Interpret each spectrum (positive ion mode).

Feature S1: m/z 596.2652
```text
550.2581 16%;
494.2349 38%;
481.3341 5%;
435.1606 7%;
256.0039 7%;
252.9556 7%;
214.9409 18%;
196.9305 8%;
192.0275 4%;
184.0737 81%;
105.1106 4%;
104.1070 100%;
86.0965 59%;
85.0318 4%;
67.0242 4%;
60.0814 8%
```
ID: By mass alone: 104.1070 C5H14NO+, 86.0965 C5H12N+, 60.0814 C3H10N+. Possible markers: 104.1070 (choline). Observed at 6.1 min.

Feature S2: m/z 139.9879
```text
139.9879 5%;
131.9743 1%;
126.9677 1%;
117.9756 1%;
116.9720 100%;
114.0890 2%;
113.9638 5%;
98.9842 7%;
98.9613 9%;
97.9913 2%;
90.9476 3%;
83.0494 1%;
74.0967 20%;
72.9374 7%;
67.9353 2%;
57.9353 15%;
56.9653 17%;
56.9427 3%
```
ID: Reads as inorganic or metal-containing ion. Observed at 6.2 min.

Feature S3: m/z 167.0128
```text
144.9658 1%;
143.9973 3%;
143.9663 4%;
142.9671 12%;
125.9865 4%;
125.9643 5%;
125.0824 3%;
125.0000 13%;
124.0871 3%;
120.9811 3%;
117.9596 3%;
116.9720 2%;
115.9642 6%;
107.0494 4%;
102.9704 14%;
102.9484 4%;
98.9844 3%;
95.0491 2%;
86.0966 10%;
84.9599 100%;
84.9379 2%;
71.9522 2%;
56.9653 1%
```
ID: Reads as inorganic or metal-containing ion. Observed at 6.1 min.

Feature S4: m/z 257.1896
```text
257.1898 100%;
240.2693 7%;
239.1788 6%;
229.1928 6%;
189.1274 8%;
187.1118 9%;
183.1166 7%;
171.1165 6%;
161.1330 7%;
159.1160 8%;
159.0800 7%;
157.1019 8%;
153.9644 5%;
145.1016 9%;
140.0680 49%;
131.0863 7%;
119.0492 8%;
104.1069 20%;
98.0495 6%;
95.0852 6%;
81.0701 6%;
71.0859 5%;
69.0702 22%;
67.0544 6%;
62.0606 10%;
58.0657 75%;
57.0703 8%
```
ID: Ion formula C18H25O+; adduct and structure open. This scan alone may not settle the call. Much of the strong signal is not assigned to this ion. Observed at 6.1 min.

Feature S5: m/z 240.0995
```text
240.0997 100% [C8H19NO5P+ (precursor)];
216.9510 1%;
189.9337 1%;
184.0734 3% [C5H15NO4P+ (loss of C3H4O)];
182.0289 1%;
181.0262 46% [C5H10O5P+ (loss of C3H9N)];
125.0000 62% [C2H6O4P+ (loss of C6H13NO)];
98.9841 1%;
95.0856 1%;
87.0998 1%;
86.0966 61% [C5H12N+ (loss of C3H7O5P)];
85.1012 1%;
81.0702 1%;
71.0857 1%;
71.0732 2%;
67.0546 1%;
57.0704 3% [C4H9+ (loss of C4H10NO5P)]
```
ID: Tentatively C[N+](C)(C)CCOP(=O)(O)OCCC=O or a related isomer (C8H19NO5P, [M]+). Likely class: Organic phosphoric acids and derivatives. Observed at 6.1 min.
Candidates, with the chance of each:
  Glycero-3-phosphocholine, C[N+](C)(C)CCOP(=O)([O-])OCC(O)CO as [M+H-H2O]+ (0.30)
  C[N+](C)(C)CCOP(=O)(O)OCCC=O as [M]+ (0.21)
  C[N+](C)(C)CCOP(=O)([O-])OCC1CO1 as [M+H]+ (0.06)
  2-oxopropyl 2-(trimethylazaniumyl)ethyl phosphate, CC(=O)COP(=O)([O-])OCC[N+](C)(C)C as [M]+ (0.06)
  none of these (0.37)

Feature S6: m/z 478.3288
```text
478.3295 82% [C24H49NO6P+ (precursor)];
420.2572 2%;
419.2556 13% [C21H40O6P+ (loss of C3H9N)];
337.2748 4% [C21H37O3+ (loss of C3H12NO3P)];
283.2621 2%;
184.0736 10% [C5H15NO4P+];
181.0260 5% [C5H10O5P+];
163.0156 32% [C5H8O4P+];
137.0000 2%;
125.0000 22% [C2H6O4P+];
109.1009 3%;
104.1076 1%;
95.0857 6% [C7H11+];
87.1000 2%;
86.0966 100% [C5H12N+];
85.1013 4%;
83.0860 4%;
81.0701 3%;
71.0859 7% [C5H11+];
71.0734 7%;
69.0701 2%;
67.0546 2%;
57.0704 8% [C4H9+];
55.0548 2%
```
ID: Likely the lipid LPC 16:0 (C24H50NO7P, [M+H-H2O]+). Observed at 6.2 min.

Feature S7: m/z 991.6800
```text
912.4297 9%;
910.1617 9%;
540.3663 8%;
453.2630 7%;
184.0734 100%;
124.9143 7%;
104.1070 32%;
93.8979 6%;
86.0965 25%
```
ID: By mass alone: 104.1070 C5H14NO+, 86.0965 C5H12N+. Possible markers: 104.1070 (choline). Observed at 6.1 min.

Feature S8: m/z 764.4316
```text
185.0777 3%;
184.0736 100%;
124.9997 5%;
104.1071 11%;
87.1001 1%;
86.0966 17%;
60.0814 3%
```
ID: By mass alone: 104.1071 C5H14NO+, 86.0966 C5H12N+. Observed at 6.1 min.

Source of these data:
Organism: Mus musculus
Acquired on: Q Exactive
Preparation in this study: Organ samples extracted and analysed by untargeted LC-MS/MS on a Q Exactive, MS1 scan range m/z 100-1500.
Sex: female
Study: ABX 3D Mouse Plates 22-28
Tags: 3DMouse
MassIVE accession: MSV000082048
